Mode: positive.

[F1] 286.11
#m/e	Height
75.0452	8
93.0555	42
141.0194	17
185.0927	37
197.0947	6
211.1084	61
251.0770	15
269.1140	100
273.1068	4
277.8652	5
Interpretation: Fragments with one fitting formula: 141.0194 C6H5O4+, 93.0555 C3H9O3+, 75.0452 C3H7O2+. No formula scored well. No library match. Observed at 819 s.

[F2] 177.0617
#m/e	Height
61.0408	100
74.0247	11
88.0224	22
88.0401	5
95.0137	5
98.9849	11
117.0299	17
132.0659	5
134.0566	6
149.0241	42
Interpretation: Fragments with one fitting formula: 74.0247 C2H4NO2+. No formula scored well. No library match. Observed at 797 s.

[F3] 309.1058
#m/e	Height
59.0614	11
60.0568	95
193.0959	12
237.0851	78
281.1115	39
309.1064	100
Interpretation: Fragments with one fitting formula: 59.0614 C2H7N2+. No formula scored well. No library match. Observed at 764 s.

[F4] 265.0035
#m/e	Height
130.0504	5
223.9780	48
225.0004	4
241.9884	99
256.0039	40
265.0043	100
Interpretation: Reads as iron adduct ion (FeC10H11NO4+). (p = 0.57). Observed at 871 s.

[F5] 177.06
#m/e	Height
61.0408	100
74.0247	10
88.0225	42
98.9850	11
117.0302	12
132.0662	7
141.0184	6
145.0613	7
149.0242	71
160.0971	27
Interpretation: No formula scored well. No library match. Observed at 818 s.

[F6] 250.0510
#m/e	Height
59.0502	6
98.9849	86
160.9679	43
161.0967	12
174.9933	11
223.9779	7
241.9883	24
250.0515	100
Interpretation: Reads as inorganic or metal-containing ion. (p = 0.80). Observed at 788 s.

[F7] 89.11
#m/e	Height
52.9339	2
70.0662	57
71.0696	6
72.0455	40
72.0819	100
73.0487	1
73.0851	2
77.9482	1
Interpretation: Fragments with one fitting formula: 72.0819 C4H10N+. No formula scored well. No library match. Observed at 830 s.

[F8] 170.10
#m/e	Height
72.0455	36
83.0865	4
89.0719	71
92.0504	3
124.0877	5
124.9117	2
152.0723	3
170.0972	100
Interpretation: Fragments with one fitting formula: 83.0865 C6H11+. No formula scored well. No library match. Observed at 777 s.

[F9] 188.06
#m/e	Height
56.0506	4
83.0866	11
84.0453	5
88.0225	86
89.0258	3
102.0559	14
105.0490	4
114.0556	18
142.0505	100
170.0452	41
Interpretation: Fragments with one fitting formula: 83.0866 C6H11+. No formula scored well. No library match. Observed at 876 s.

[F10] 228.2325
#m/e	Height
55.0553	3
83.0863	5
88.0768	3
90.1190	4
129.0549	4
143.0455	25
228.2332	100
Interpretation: Fragments with one fitting formula: 88.0768 C4H10NO+, 83.0863 C6H11+, 55.0553 C4H7+. No formula scored well. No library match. Observed at 839 s.

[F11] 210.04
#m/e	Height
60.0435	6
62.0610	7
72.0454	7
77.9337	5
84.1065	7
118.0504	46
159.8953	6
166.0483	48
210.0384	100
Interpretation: Fragments with one fitting formula: 72.0454 C3H6NO+. No formula scored well. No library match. Observed at 872 s.

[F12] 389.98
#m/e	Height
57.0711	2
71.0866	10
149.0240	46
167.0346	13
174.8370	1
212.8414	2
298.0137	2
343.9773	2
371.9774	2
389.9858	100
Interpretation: Fragments with one fitting formula: 71.0866 C5H11+. No formula scored well. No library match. Observed at 865 s.

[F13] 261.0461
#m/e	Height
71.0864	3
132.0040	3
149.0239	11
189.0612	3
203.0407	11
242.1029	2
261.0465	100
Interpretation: No formula scored well. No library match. Observed at 850 s.

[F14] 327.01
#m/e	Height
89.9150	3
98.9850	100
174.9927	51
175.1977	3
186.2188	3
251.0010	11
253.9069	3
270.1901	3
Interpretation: No formula scored well. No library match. Observed at 764 s.

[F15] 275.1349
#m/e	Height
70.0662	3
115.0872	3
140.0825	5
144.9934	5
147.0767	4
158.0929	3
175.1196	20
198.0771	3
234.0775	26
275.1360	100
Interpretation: Fragments with one fitting formula: 158.0929 C6H12N3O2+, 147.0767 C5H11N2O3+, 140.0825 C6H10N3O+, 115.0872 C5H11N2O+, 70.0662 C4H8N+. No formula scored well. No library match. Observed at 873 s.

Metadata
Sample origin: Cellulomonas_sp
Mass spectrometer: Q Exactive
Preparation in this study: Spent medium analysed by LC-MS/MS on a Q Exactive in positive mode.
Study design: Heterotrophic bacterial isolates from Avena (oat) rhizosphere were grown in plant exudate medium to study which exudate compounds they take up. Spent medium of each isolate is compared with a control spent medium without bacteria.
Material: spent medium
Method: Q Exactive, positive mode, LC-MS/MS
Strain: URHD0024
Treatment: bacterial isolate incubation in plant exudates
Data set: Avena isolates exudates uptake
